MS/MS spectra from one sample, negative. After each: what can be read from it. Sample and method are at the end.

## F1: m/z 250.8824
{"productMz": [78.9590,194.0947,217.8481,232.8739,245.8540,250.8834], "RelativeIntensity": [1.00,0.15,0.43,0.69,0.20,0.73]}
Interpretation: Likely inorganic or metal-containing ion. (p = 0.80). RT = 17.9 min Energy setting: 40.

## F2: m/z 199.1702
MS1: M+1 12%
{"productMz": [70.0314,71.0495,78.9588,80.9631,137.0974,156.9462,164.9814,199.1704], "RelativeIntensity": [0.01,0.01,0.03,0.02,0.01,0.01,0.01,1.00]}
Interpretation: C12H23O2-; most likely C12H24O2 as [M-H]-. No structure assigned. RT = 17.8 min Energy setting: 40.

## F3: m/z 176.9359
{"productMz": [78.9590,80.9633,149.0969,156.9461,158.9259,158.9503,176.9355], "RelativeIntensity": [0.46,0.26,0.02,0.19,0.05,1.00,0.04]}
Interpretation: Likely inorganic or metal-containing ion. (p = 0.80) The spectrum may be mixed. RT = 17.9 min Energy setting: 40.

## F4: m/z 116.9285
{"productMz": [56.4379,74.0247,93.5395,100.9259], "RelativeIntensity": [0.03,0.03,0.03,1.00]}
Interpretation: Likely inorganic or metal-containing ion. This scan alone may not settle the call. (p = 0.75). RT = 17.9 min Energy setting: 40.

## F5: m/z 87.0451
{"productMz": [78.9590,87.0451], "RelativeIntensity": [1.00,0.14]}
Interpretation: Best ion formula, uncertain: C4H7O2-. Much of the strong signal is not assigned to this ion. The spectrum may be mixed. RT = 17.9 min Energy setting: 40.

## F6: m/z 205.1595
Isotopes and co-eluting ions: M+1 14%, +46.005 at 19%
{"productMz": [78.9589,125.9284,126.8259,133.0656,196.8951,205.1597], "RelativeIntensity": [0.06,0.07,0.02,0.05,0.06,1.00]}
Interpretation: C14H21O-; most likely C14H22O as [M-H]-. No structure assigned. RT = 17.9 min Energy setting: 40.

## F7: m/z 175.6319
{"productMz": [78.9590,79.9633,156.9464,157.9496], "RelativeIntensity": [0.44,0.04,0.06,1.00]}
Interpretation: Likely inorganic or metal-containing ion. (p = 0.80) The spectrum may be mixed. RT = 17.9 min Energy setting: 40.

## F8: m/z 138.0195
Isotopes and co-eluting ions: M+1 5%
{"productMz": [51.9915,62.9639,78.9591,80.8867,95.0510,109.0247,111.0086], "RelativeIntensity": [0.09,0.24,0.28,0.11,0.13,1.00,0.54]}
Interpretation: C6H4NO3-; most likely C6H5NO3 as [M-H]-. No structure assigned. Much of the strong signal is not assigned to this ion. RT = 17.8 min Energy setting: 40.

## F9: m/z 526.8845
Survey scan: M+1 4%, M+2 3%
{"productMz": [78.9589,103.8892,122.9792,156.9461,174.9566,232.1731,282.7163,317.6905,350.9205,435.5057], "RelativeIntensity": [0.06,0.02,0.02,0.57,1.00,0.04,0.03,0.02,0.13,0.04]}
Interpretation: Likely inorganic or metal-containing ion. (p = 0.80). RT = 17.8 min Energy setting: 40.

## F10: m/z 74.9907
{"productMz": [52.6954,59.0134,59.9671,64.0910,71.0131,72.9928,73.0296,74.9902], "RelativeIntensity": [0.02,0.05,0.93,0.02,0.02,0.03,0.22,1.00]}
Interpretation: C2H3OS-; most likely C2H4OS as [M-H]-. No structure assigned. (p = 0.88) The spectrum may be mixed. RT = 17.9 min Energy setting: 40.
Chance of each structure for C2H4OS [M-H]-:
- Thioacetic acid, CC(=O)S, p=0.55
- other, p=0.45

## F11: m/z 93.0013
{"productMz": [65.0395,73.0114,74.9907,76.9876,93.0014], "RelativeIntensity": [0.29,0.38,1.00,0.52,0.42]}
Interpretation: Best ion formula, uncertain: C2H5O2S-. Another ion of the same compound would help confirm this. The spectrum may be mixed. RT = 17.9 min Energy setting: 40.

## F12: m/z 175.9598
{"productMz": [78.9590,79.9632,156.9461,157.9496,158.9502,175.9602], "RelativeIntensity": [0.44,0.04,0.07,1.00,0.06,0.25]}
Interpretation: The ion is CH5O6P2-. The selected precursor is its M+1 isotope peak. RT = 17.8 min Energy setting: 40.

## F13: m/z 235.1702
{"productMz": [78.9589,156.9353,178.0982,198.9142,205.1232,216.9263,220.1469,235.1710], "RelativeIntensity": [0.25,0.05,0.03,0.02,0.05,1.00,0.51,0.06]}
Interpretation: C15H23O2-; most likely C15H24O2 as [M-H]-. No structure assigned. Much of the strong signal is not assigned to this ion. The spectrum may be mixed. RT = 17.9 min Energy setting: 40.

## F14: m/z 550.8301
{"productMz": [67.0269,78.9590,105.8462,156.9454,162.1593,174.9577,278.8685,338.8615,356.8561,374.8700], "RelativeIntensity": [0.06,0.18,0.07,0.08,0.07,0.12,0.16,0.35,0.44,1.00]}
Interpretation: Likely inorganic or metal-containing ion. This scan alone may not settle the call. (p = 0.78). RT = 17.9 min Energy setting: 40.

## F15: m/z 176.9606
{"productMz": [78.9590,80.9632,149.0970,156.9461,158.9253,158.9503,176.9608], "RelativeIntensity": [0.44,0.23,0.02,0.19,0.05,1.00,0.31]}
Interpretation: Likely inorganic or metal-containing ion. (p = 0.80). RT = 17.8 min Energy setting: 40.

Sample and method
Instrument: Thermo Q Exactive HF-X Orbitrap
Preparation in this study: Tissue (10 mg) extracted in 80% methanol with heavy-labelled internal standards; HILIC ZIC-pHILIC pH 9; Q Exactive HF-X, positive/negative polarity switching, full MS; pooled QC injected regularly.
Sample: method: data-dependent MS/MS, negative mode; run type: pooled QC; chromatography: HILIC; SeQuant ZIC- pHILIC (150 x 2.1mm,5um); material: Brain
Project: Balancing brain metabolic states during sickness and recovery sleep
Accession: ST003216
